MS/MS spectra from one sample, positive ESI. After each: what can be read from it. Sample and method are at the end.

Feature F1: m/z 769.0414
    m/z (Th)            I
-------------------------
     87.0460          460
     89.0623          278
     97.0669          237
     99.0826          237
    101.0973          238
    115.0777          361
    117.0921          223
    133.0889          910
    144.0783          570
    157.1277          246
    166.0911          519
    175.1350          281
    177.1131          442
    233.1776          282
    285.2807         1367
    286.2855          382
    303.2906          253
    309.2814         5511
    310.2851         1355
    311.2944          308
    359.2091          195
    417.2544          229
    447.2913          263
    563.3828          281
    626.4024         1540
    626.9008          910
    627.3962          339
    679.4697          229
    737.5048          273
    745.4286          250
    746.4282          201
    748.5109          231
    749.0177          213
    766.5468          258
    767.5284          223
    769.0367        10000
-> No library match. No formula scored well. Fragments with one fitting formula: 89.0623 C4H9O2+, 87.0460 C4H7O2+. RT 9.8 min.

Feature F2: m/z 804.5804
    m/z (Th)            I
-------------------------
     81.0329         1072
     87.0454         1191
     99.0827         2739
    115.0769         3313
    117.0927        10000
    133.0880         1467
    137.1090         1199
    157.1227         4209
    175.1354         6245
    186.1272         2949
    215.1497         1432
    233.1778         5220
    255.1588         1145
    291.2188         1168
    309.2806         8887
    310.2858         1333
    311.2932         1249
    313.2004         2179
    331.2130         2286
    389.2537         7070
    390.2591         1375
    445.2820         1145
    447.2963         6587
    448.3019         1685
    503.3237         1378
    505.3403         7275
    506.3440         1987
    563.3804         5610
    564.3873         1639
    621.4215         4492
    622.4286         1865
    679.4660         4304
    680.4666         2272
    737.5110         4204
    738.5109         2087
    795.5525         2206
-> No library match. No formula scored well. Fragments with one fitting formula: 137.1090 C8H13N2+, 87.0454 C4H7O2+. RT 9.8 min.

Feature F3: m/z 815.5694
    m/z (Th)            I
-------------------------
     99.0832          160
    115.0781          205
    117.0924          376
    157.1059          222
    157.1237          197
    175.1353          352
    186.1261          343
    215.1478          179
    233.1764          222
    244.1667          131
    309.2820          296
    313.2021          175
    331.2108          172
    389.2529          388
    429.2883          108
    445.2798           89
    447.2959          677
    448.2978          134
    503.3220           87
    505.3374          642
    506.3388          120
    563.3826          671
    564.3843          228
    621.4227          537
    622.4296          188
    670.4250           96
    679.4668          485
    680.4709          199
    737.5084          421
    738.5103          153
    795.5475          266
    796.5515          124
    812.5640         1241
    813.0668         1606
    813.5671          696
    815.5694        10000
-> Ion formula probably C46H81NaO8P+. Another ion of the same compound would help confirm this. RT 9.8 min.

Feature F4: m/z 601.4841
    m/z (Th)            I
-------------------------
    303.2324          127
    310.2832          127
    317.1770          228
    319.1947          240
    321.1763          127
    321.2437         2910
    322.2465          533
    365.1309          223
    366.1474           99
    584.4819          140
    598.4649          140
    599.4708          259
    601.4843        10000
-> C36H66NaO5+; most likely C36H66O5 as [M+Na]+. No structure assigned. Confidence 0.71. RT 9.8 min.
Ranked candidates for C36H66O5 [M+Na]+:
  CCCCCCC(O)CC=CCCCCCCCC(=O)OC(=O)CCCCCCCC=CCC(O)CCCCCC 0.07
  12-[(12R)-12-hydroxyoctadec-9-enoyl]oxyoctadec-2-enoic acid, CCCCCCC(O)CC=CCCCCCCCC(=O)OC(CCCCCC)CCCCCCCCC=CC(=O)O 0.06
  not listed 0.87

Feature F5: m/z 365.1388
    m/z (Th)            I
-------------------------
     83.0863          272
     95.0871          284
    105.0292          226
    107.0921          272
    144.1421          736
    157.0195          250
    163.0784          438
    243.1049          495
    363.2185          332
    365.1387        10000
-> Ion formula probably C20H22NaO5+. A better scan would help confirm this. RT 9.8 min.

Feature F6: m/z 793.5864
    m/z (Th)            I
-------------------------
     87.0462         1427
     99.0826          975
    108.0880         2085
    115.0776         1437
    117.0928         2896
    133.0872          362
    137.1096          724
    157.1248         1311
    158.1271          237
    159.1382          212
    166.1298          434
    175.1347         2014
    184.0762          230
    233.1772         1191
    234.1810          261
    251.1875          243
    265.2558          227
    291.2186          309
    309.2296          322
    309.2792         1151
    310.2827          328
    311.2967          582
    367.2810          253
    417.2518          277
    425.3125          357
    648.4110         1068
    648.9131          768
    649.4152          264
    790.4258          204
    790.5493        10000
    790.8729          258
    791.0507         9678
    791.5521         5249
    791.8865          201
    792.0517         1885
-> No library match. No formula scored well. Fragments with one fitting formula: 137.1096 C8H13N2+, 87.0462 C4H7O2+. RT 9.9 min.

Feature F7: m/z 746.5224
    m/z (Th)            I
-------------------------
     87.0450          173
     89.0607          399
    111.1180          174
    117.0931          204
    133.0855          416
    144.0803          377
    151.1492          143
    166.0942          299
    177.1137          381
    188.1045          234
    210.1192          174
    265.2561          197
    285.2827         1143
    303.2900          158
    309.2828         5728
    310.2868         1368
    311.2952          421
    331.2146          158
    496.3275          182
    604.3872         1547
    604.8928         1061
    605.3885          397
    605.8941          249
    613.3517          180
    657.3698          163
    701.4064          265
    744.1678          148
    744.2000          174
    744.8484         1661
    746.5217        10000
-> A weak lead: PE O-36:5, C41H74NO7P, [M+Na]+. Another ion of the same compound would help confirm this. Confidence 0.53. RT 9.9 min.
Peaks:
  188.1045 C10H15NNaO+
  285.2827 C18H37O2+
  309.2828 C20H37O2+
  311.2952 C20H39O2+
  746.5217 precursor

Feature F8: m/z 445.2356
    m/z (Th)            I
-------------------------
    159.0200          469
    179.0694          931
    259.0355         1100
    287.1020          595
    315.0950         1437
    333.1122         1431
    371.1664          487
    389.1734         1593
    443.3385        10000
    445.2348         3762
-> Ion formula probably C20H39NaO7P+. RT 9.9 min.

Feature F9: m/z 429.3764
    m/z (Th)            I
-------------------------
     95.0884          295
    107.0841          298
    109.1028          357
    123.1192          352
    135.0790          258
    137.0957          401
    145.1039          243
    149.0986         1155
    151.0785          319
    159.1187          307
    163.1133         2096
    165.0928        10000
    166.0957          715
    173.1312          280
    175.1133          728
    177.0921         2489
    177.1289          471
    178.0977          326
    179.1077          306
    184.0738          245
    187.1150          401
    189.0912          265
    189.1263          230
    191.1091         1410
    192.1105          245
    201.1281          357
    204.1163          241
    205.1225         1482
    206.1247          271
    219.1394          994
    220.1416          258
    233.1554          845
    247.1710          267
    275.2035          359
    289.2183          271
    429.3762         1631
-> Ion formula C29H49O2+; adduct and structure open. Likely class: Prenol lipids. A better scan would help confirm this. Confidence 0.94. RT 10.1 min.
Ranked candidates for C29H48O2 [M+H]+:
  C=C(C)CCCC(C)CCCC(C)CCCC1(C)CCc2c(C)c(O)c(C)c(C)c2O1 0.30
  C=C(C)C(CCC(C)CCCC(C)C)CCC1(C)CCc2c(C)c(O)c(C)c(C)c2O1 0.03
  not listed 0.67
Peaks:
  137.0957 C9H13O+
  149.0986 C10H13O+
  163.1133 C11H15O+
  165.0928 C10H13O2+
  175.1133 C12H15O+
  177.0921 C11H13O2+
  177.1289 C12H17O+
  187.1150 C13H15O+
  191.1091 C12H15O2+
  205.1225 C13H17O2+
  219.1394 C14H19O2+
  233.1554 C15H21O2+
  429.3762 precursor

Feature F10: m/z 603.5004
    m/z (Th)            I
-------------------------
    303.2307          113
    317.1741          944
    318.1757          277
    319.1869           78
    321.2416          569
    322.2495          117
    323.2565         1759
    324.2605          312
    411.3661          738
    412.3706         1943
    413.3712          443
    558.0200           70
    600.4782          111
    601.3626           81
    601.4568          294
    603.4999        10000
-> C36H68NaO5+; most likely C36H68O5 as [M+Na]+. No structure assigned. Another ion of the same compound would help confirm this. Confidence 0.72. RT 10.2 min.
Peaks:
  319.1869 C17H28NaO4+
  323.2565 C18H36NaO3+
  411.3661 C27H48NaO+
  603.4999 precursor

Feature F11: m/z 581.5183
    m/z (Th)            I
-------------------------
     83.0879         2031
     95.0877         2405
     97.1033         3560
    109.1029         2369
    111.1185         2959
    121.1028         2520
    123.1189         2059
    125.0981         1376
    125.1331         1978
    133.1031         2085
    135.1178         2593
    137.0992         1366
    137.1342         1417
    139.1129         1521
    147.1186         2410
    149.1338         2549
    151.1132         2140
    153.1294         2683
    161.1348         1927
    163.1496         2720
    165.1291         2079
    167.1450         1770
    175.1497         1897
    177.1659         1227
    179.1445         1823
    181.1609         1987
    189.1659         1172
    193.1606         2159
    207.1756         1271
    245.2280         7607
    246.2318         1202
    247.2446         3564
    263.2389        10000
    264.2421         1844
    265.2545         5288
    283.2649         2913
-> Ion formula probably C36H69O5+. Confidence 0.72. RT 10.2 min.
Peaks:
  83.0879 C6H11+
  95.0877 C7H11+
  97.1033 C7H13+
  109.1029 C8H13+
  111.1185 C8H15+
  121.1028 C9H13+
  123.1189 C9H15+
  125.0981 C8H13O+
  125.1331 C9H17+
  133.1031 C10H13+
  135.1178 C10H15+
  137.1342 C10H17+
  139.1129 C9H15O+
  147.1186 C11H15+
  149.1338 C11H17+
  151.1132 C10H15O+
  153.1294 C10H17O+
  161.1348 C12H17+
  163.1496 C12H19+
  165.1291 C11H17O+
  167.1450 C11H19O+
  175.1497 C13H19+
  177.1659 C13H21+
  179.1445 C12H19O+
  181.1609 C12H21O+
  189.1659 C14H21+
  193.1606 C13H21O+
  207.1756 C14H23O+
  245.2280 C18H29+
  247.2446 C18H31+
  263.2389 C18H31O+
  265.2545 C18H33O+
  283.2649 C18H35O2+

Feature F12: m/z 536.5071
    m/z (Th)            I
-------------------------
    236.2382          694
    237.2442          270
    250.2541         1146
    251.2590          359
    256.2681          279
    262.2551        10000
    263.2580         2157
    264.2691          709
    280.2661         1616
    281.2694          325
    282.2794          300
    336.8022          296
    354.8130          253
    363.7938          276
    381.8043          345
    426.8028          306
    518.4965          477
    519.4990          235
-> A weak lead: Cer 34:2;O2, C34H65NO3, [M+H]+. Confidence 0.53. RT 10.3 min.
Peaks:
  236.2382 C16H30N+
  250.2541 C17H32N+
  262.2551 C18H32N+
  264.2691 C18H34N+
  280.2661 C18H34NO+
  518.4965 C34H64NO2+ (H2O lost)

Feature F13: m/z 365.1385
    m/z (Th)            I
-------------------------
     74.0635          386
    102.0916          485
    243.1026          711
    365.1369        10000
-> Ion formula probably C20H22NaO5+. A better scan would help confirm this. RT 10.4 min.

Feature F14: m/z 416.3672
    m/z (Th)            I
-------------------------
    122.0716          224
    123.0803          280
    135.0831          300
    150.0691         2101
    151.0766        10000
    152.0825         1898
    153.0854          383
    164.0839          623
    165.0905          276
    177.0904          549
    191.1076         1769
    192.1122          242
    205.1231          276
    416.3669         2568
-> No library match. Tentative formulas, best first: C26H46N3O+ (score 0.36, explains 88%). RT 10.4 min.

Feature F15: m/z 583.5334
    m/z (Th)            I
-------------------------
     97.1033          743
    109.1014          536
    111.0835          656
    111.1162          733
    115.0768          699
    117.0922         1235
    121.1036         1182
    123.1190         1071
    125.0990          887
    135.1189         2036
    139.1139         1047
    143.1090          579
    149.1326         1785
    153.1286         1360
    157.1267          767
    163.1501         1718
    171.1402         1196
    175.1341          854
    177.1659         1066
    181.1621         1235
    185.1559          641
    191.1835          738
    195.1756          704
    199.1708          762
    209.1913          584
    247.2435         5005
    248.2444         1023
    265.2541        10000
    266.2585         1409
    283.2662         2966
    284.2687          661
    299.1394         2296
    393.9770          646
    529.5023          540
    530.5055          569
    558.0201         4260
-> C36H71O5+; most likely C36H70O5 as [M+H]+. No structure assigned. Confidence 0.88. RT 10.5 min.
Ranked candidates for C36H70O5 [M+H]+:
  12-(12-hydroxyoctadecanoyloxy)octadecanoic acid, CCCCCCC(O)CCCCCCCCCCC(=O)OC(CCCCCC)CCCCCCCCCCC(=O)O 0.16
  12-(7-hydroxyoctadecanoyloxy)octadecanoic acid, CCCCCCCCCCCC(O)CCCCCC(=O)OC(CCCCCC)CCCCCCCCCCC(=O)O 0.05
  8-hydroxyoctadecanoyl 8-hydroxyoctadecanoate, CCCCCCCCCCC(O)CCCCCCC(=O)OC(=O)CCCCCCC(O)CCCCCCCCCC 0.03
  not listed 0.76
Peaks:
  97.1033 C7H13+
  109.1014 C8H13+
  111.1162 C8H15+
  115.0768 C6H11O2+
  117.0922 C6H13O2+
  121.1036 C9H13+
  123.1190 C9H15+
  135.1189 C10H15+
  139.1139 C9H15O+
  143.1090 C8H15O2+
  149.1326 C11H17+
  153.1286 C10H17O+
  163.1501 C12H19+
  171.1402 C10H19O2+
  175.1341 C9H19O3+
  177.1659 C13H21+
  181.1621 C12H21O+
  185.1559 C11H21O2+
  195.1756 C13H23O+
  199.1708 C12H23O2+
  209.1913 C14H25O+
  247.2435 C18H31+
  265.2541 C18H33O+
  283.2662 C18H35O2+
  529.5023 C36H65O2+ (3 H2O lost)

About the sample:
Source: Homo sapiens
Acquired on: maXis
Preparation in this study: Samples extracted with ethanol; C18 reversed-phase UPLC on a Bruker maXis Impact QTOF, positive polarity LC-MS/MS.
Clinical group: healthy late preterm infant
Method: C18 RP-UPLC maXis Impact positive mode
Material: feces
MassIVE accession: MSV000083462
